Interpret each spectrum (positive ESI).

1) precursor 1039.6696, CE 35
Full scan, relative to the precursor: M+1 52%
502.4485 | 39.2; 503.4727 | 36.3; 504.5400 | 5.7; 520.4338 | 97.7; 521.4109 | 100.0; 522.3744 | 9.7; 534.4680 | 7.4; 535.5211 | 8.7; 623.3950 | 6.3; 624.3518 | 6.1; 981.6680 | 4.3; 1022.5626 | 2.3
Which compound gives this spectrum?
Best ion formula, uncertain: C52H101N2O14P2+. This ion alone may not settle the call. Much of the strong signal is not assigned to this ion. tR 83.3 min.

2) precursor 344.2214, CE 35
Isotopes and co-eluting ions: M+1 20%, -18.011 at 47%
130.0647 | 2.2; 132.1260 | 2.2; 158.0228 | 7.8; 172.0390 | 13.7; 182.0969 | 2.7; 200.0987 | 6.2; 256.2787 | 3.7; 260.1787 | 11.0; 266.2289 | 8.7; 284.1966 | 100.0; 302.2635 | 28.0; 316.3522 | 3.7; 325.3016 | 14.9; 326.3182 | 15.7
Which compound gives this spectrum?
Best ion formula, uncertain: C21H30NO3+. Much of the strong signal is not assigned to this ion. tR 83.4 min.

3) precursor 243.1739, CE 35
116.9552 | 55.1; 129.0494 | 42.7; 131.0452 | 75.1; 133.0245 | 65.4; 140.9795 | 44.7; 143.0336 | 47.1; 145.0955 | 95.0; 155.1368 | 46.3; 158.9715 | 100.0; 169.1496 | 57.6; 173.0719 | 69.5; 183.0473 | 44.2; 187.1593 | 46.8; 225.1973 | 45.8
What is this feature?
Unassigned. tR 83.4 min.

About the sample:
Listed for the study as a whole: Petroselinum crispum, blank sample
MS platform: LTQ-FT (Thermo Fisher Scientific)
Sample metadata: treatment: cultivation shelf grown; tissue: root; organism: Petroselinum crispum
Title: LC-MS analysis of parsley
